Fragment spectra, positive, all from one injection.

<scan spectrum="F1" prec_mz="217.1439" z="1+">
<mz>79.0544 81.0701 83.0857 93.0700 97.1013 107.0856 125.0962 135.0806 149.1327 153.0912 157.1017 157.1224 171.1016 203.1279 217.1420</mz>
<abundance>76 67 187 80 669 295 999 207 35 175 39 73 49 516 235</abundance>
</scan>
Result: [M+H]+ of C11H20O4, probably Dimethyl azelate, COC(=O)CCCCCCCC(=O)OC. Class: Fatty Acyls. Estimated probability 0.71. tR 9.3 min.
Structure candidates for C11H20O4 [M+H]+, most likely first: Dimethyl azelate, COC(=O)CCCCCCCC(=O)OC: 71%; 10-Methoxy-10-oxodecanoic acid, COC(=O)CCCCCCCCC(=O)O: 4%; none of these: 25%
Peak assignments: 79.0544 C6H7+; 81.0701 C6H9+; 83.0857 C6H11+; 93.0700 C7H9+; 97.1013 C7H13+; 107.0856 C8H11+; 125.0962 C8H13O+ loss of C3H8O3; 135.0806 C9H11O+ loss of C2H10O3; 153.0912 C9H13O2+ loss of C2H8O2; 157.1224 C9H17O2+ (piece *CCCCCCCC(=O)OC); 171.1016 C9H15O3+ loss of C2H6O; 203.1279 C10H19O4+ loss of CH2; 217.1420 precursor

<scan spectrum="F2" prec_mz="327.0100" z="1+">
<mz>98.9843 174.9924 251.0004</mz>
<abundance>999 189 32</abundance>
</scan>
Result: Ion formula probably C9H19Cl3O4P+. Estimated probability 0.80. tR 9.3 min.
Structure candidates for C9H18Cl3O4P [M+H]+, most likely first: Tris(2-chloropropyl) phosphate, CC(Cl)COP(=O)(OCC(C)Cl)OCC(C)Cl: 39%; Tris(1-chloro-2-propyl)phosphate, CC(CCl)OP(=O)(OC(C)CCl)OC(C)CCl: 17%; bis(1-chloropropan-2-yl) 2-chloropropyl phosphate, CC(Cl)COP(=O)(OC(C)CCl)OC(C)CCl: 6%; 1-chloropropan-2-yl bis(2-chloropropyl) phosphate, CC(Cl)COP(=O)(OCC(C)Cl)OC(C)CCl: 4%; Tris(3-chloropropyl) phosphate, O=P(OCCCCl)(OCCCCl)OCCCCl: 4%; none of these: 30%

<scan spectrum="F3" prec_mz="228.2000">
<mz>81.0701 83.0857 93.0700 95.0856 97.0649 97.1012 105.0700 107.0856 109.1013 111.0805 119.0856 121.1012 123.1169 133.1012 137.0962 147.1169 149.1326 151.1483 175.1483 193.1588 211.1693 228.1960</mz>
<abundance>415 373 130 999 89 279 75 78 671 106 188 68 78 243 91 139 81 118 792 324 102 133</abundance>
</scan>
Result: Formula: undetermined. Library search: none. tR 9.4 min.

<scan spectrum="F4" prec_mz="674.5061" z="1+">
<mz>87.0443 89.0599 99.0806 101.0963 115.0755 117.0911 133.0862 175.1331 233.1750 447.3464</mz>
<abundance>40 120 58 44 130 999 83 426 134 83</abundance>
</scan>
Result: [M+NH4]+ of C33H68O12, probably PPG (11), CC(O)COC(C)COC(C)COC(C)COC(C)COC(C)COC(C)COC(C)COC(C)COC(C)COC(C)CO. Class: Organooxygen compounds. Estimated probability 0.71. tR 9.5 min.
Structure candidates for C33H68O12 [M+NH4]+, most likely first: PPG (11), CC(O)COC(C)COC(C)COC(C)COC(C)COC(C)COC(C)COC(C)COC(C)COC(C)COC(C)CO: 71%; none of these: 29%
Peak assignments: 87.0443 C4H7O2+; 89.0599 C4H9O2+ (piece *COC(C)CO); 99.0806 C6H11O+; 101.0963 C6H13O+; 115.0755 C6H11O2+; 117.0911 C6H13O2+; 175.1331 C9H19O3+; 233.1750 C12H25O4+

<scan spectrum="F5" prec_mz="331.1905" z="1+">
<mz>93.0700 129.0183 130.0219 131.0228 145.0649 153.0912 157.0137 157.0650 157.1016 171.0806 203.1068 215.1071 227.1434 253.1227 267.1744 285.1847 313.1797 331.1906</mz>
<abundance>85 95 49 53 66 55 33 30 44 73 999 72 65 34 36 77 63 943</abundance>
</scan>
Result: [M+H]+ of C20H26O4; probably 15-Hydroxy-7-oxodehydroabietic acid, CC(C)(O)c1ccc2c(c1)C(=O)CC1C(C)(C(=O)O)CCCC21C or a near isomer. Class: Prenol lipids. Estimated probability 0.75. tR 9.6 min.
Structure candidates for C20H26O4 [M+H]+, most likely first: 15-Hydroxy-7-oxodehydroabietic acid, CC(C)(O)c1ccc2c(c1)C(=O)CC1C(C)(C(=O)O)CCCC21C: 28%; C=C1C(=O)C23CCC4C(C)(C(=O)O)CCCC4(C)C2=CCC1(O)C3: 4%; none of these: 68%
Peak assignments: 93.0700 C7H9+; 129.0183 C5H5O4+; 145.0649 C10H9O+; 153.0912 C9H13O2+; 157.1016 C12H13+; 171.0806 C12H11O+; 203.1068 C13H15O2+; 215.1071 C14H15O2+; 227.1434 C16H19O+; 285.1847 C19H25O2+ loss of CH2O2; 313.1797 C20H25O3+ loss of H2O; 331.1906 precursor

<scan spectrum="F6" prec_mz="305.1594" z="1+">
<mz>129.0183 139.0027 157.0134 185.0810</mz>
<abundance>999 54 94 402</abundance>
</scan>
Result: [M+H]+ of C14H24O7; a weak lead is 5-butoxy-3-butoxycarbonyl-3-hydroxy-5-oxopentanoic acid, CCCCOC(=O)CC(O)(CC(=O)O)C(=O)OCCCC or something close to it. Estimated probability 0.52. tR 9.6 min.
Structure candidates for C14H24O7 [M+H]+, most likely first: 5-butoxy-3-butoxycarbonyl-3-hydroxy-5-oxopentanoic acid, CCCCOC(=O)CC(O)(CC(=O)O)C(=O)OCCCC: 19%; 1,3-Dibutyl citrate, CCCCOC(=O)CC(O)(CC(=O)OCCCC)C(=O)O: 19%; CCCCOC(=O)CC(O)(CC(=O)OCC)C(=O)OCC: 3%; none of these: 59%
Peak assignments: 129.0183 C5H5O4+; 157.0134 C6H5O5+; 185.0810 C9H13O4+

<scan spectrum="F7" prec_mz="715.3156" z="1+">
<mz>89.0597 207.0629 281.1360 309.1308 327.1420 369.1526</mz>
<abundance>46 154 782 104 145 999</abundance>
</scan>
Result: Ion formula probably C32H52NaO16+. Class: Carboxylic acids and derivatives. Estimated probability 0.71. tR 9.6 min.
Peak assignments: 89.0597 C4H9O2+; 207.0629 C9H12NaO4+; 281.1360 C13H22NaO5+; 309.1308 C14H22NaO6+; 327.1420 C14H24NaO7+; 369.1526 C16H26NaO8+

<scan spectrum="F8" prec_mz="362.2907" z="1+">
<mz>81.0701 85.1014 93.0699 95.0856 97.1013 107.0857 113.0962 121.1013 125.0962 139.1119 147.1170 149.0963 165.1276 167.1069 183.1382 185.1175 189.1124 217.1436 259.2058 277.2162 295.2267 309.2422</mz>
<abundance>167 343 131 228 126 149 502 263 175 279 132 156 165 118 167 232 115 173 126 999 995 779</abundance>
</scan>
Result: Tentatively the lipid FA 18:1;O3 methyl ester (C19H36O5, [M+NH4]+). Estimated probability 0.56. tR 9.6 min.
Peak assignments: 81.0701 C6H9+; 85.1014 C6H13+; 93.0699 C7H9+; 95.0856 C7H11+; 97.1013 C7H13+; 107.0857 C8H11+; 113.0962 C7H13O+; 121.1013 C9H13+; 125.0962 C8H13O+; 139.1119 C9H15O+; 147.1170 C11H15+; 149.0963 C10H13O+; 165.1276 C11H17O+; 167.1069 C10H15O2+; 183.1382 C11H19O2+; 185.1175 C10H17O3+; 189.1124 C9H17O4+; 217.1436 C11H21O4+; 259.2058 C18H27O+; 277.2162 C18H29O2+ loss of CH11NO3; 295.2267 C18H31O3+ loss of CH9NO2; 309.2422 C19H33O3+ loss of 2 H2O + NH3

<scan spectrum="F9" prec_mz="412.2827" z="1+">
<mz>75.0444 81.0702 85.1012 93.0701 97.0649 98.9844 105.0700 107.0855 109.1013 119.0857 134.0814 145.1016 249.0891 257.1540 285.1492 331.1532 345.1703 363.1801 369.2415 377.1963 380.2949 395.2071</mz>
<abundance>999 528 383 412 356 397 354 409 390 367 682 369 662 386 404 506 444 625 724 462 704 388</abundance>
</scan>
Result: Probably LPE O-14:0, C19H42NO6P, as [M+H]+. A better scan would help confirm this. Estimated probability 0.83. tR 9.6 min.
Peak assignments: 75.0444 C3H7O2+; 81.0702 C6H9+; 85.1012 C6H13+; 93.0701 C7H9+; 97.0649 C6H9O+; 98.9844 H4O4P+; 105.0700 C8H9+; 107.0855 C8H11+; 109.1013 C8H13+; 119.0857 C9H11+; 134.0814 C5H12NO3+; 145.1016 C11H13+; 369.2415 C17H38O6P+ loss of C2H5N

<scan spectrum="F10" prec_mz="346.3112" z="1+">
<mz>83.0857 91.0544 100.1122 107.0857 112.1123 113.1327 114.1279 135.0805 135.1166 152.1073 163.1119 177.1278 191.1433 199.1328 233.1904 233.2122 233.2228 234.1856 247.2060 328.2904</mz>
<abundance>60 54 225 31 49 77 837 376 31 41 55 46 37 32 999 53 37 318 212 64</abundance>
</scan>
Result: Likely formula C23H39NO ([M+H]+, ion C23H40NO+). Estimated probability 0.73. tR 9.7 min.
Peak assignments: 83.0857 C6H11+; 91.0544 C7H7+; 100.1122 C6H14N+; 112.1123 C7H14N+; 113.1327 C8H17+; 114.1279 C7H16N+; 135.0805 C9H11O+; 152.1073 C9H14NO+; 163.1119 C11H15O+; 177.1278 C12H17O+; 233.1904 C16H25O+; 234.1856 C15H24NO+; 247.2060 C17H27O+ loss of C6H13N

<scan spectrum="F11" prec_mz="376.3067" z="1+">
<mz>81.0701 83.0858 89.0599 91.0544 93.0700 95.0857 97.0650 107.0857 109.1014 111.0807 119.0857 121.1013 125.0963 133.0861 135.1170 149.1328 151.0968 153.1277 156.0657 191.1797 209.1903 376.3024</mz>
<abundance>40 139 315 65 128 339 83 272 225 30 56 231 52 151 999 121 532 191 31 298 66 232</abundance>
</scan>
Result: Likely formula C20H38O5 ([M+NH4]+, ion C20H42NO5+). Estimated probability 0.89. tR 9.7 min.
Peak assignments: 81.0701 C6H9+; 83.0858 C6H11+; 91.0544 C7H7+; 93.0700 C7H9+; 95.0857 C7H11+; 97.0650 C6H9O+; 107.0857 C8H11+; 109.1014 C8H13+; 119.0857 C9H11+; 121.1013 C9H13+; 125.0963 C8H13O+; 135.1170 C10H15+; 149.1328 C11H17+; 151.0968 C6H15O4+; 153.1277 C10H17O+; 191.1797 C14H23+; 376.3024 precursor

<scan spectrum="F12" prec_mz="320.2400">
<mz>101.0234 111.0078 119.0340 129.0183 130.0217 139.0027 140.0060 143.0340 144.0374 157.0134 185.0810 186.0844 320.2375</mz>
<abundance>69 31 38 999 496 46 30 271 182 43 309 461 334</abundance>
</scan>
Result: Fragments with one fitting formula: 101.0234 C4H5O3+. Formula: undetermined. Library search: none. tR 9.7 min.

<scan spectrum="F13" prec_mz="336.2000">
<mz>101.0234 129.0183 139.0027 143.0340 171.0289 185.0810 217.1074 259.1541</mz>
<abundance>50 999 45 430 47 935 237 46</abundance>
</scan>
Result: Fragments with one fitting formula: 129.0183 C5H5O4+, 101.0234 C4H5O3+. Formula: undetermined. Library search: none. tR 9.8 min.

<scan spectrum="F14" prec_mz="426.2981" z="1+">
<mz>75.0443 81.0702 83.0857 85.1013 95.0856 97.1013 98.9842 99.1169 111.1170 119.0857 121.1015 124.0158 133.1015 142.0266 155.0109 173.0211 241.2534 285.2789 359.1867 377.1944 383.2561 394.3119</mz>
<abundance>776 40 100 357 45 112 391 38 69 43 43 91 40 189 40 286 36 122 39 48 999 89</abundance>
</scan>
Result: Tentatively the lipid LPE O-15:0 (C20H44NO6P, [M+H]+). Estimated probability 0.64. tR 9.9 min.
Peak assignments: 75.0443 C3H7O2+; 81.0702 C6H9+; 83.0857 C6H11+; 85.1013 C6H13+; 95.0856 C7H11+; 97.1013 C7H13+; 98.9842 H4O4P+; 111.1170 C8H15+; 119.0857 C9H11+; 121.1015 C9H13+; 124.0158 C2H7NO3P+; 142.0266 C2H9NO4P+; 173.0211 C3H10O6P+; 285.2789 C18H37O2+; 383.2561 C18H40O6P+ loss of C2H5N

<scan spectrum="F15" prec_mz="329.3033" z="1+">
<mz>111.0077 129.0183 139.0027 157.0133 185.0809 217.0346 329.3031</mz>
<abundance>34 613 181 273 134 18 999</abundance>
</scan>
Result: Fragments with one fitting formula: 129.0183 C5H5O4+, 111.0077 C5H3O3+. Formula: undetermined. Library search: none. tR 9.9 min.

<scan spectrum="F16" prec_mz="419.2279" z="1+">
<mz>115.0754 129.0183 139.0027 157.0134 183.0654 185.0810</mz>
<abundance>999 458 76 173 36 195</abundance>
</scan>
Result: [M+H]+ of C20H34O9; a weak lead is CCCCOC(=O)COC(=O)CC(O)(CC(=O)OCCCC)C(=O)OCCCC or something close to it. Class: Carboxylic acids and derivatives. Estimated probability 0.51. tR 10.0 min.
Peak assignments: 115.0754 C6H11O2+; 129.0183 C5H5O4+; 157.0134 C6H5O5+; 185.0810 C9H13O4+

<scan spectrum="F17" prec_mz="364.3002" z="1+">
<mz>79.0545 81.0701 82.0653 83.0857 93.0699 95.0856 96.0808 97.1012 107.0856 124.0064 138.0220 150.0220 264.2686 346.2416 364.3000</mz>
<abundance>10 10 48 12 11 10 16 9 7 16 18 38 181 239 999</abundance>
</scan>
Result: Fragments with one fitting formula: 96.0808 C6H10N+, 82.0653 C5H8N+. Formula: undetermined. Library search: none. tR 10.0 min.

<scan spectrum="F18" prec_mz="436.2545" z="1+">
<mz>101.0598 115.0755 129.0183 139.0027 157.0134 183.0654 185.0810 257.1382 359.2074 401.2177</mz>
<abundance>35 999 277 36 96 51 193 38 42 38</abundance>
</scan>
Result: [M+NH4]+ of C20H34O9; a weak lead is CCCCOC(=O)COC(=O)CC(O)(CC(=O)OCCCC)C(=O)OCCCC or something close to it. Class: Carboxylic acids and derivatives. Estimated probability 0.52. tR 10.0 min.
Peak assignments: 115.0755 C6H11O2+; 129.0183 C5H5O4+; 157.0134 C6H5O5+; 183.0654 C9H11O4+; 185.0810 C9H13O4+; 359.2074 C18H31O7+ loss of C2H7NO2

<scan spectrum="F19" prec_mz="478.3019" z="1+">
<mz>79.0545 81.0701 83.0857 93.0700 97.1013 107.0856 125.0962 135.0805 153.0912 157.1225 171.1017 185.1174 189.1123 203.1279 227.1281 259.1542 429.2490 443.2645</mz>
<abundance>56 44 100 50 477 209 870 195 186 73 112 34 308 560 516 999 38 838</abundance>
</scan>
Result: Ion formula probably C23H44NO9+. tR 10.0 min.
Peak assignments: 79.0545 C6H7+; 81.0701 C6H9+; 83.0857 C6H11+; 93.0700 C7H9+; 97.1013 C7H13+; 107.0856 C8H11+; 125.0962 C8H13O+; 135.0805 C9H11O+; 153.0912 C9H13O2+; 157.1225 C9H17O2+; 171.1017 C9H15O3+; 189.1123 C9H17O4+; 203.1279 C10H19O4+; 227.1281 C12H19O4+; 259.1542 C13H23O5+; 443.2645 C23H39O8+ loss of H2O + NH3

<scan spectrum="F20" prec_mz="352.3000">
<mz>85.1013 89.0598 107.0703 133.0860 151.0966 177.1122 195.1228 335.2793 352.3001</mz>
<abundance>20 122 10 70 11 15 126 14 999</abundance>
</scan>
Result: Ion formula probably C25H38N+. May be an in-source fragment. tR 10.3 min.

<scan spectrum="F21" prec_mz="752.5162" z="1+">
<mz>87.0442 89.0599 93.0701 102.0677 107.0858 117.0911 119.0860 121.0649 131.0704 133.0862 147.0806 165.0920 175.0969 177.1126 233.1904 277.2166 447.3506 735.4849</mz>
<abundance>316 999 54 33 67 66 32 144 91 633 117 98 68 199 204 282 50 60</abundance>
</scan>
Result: Tentatively CC(C)(C)CC(C)(C)c1ccc(OCCOCCOCCOCCOCCOCCOCCOCCOCCOCCOCCOCCO)cc1 (C38H70O13, [M+NH4]+). Class: Benzene and substituted derivatives. Estimated probability 0.58. tR 10.3 min.
Structure candidates for C38H70O13 [M+NH4]+, most likely first: CC(C)(C)CC(C)(C)c1ccc(OCCOCCOCCOCCOCCOCCOCCOCCOCCOCCOCCOCCO)cc1: 58%; CCCCCCCCc1ccc(OCCOCCOCCOCCOCCOCCOCCOCCOCCOCCOCCOCCO)cc1: 8%; none of these: 34%
Peak assignments: 87.0442 C4H7O2+; 89.0599 C4H9O2+; 93.0701 C7H9+; 107.0858 C8H11+; 117.0911 C6H13O2+; 121.0649 C8H9O+; 131.0704 C6H11O3+; 147.0806 C10H11O+; 165.0920 C10H13O2+; 175.0969 C8H15O4+; 177.1126 C8H17O4+; 233.1904 C16H25O+; 277.2166 C18H29O2+

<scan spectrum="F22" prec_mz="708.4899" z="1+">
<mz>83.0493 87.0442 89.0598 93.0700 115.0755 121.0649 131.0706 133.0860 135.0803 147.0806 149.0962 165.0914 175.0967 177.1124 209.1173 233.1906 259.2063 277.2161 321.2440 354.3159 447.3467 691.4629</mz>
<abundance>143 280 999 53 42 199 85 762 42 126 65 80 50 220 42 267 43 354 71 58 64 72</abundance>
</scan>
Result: Tentatively Octoxynol-11, CC(C)(C)CC(C)(C)c1ccc(OCCOCCOCCOCCOCCOCCOCCOCCOCCOCCOCCO)cc1 (C36H66O12, [M+NH4]+). Estimated probability 0.58. tR 10.4 min.
Structure candidates for C36H66O12 [M+NH4]+, most likely first: Octoxynol-11, CC(C)(C)CC(C)(C)c1ccc(OCCOCCOCCOCCOCCOCCOCCOCCOCCOCCOCCO)cc1: 58%; CCCCCCCCc1ccc(OCCOCCOCCOCCOCCOCCOCCOCCOCCOCCOCCO)cc1: 8%; none of these: 34%
Peak assignments: 83.0493 C5H7O+; 87.0442 C4H7O2+; 89.0598 C4H9O2+; 93.0700 C7H9+; 115.0755 C6H11O2+; 121.0649 C8H9O+; 131.0706 C6H11O3+; 135.0803 C9H11O+; 147.0806 C10H11O+; 149.0962 C10H13O+; 165.0914 C10H13O2+; 175.0967 C8H15O4+; 177.1124 C8H17O4+; 209.1173 C12H17O3+; 233.1906 C16H25O+; 259.2063 C18H27O+; 277.2161 C18H29O2+; 354.3159 C25H40N+; 691.4629 C36H67O12+ loss of NH3

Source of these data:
Source given for the study: environmental samples
Instrument: Q Exactive
Study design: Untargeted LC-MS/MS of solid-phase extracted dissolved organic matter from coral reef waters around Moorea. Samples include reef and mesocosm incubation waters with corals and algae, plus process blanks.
Setting: coral reef, Moorea
Material: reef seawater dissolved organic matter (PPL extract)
Extract: solid-phase extraction (PPL)
Data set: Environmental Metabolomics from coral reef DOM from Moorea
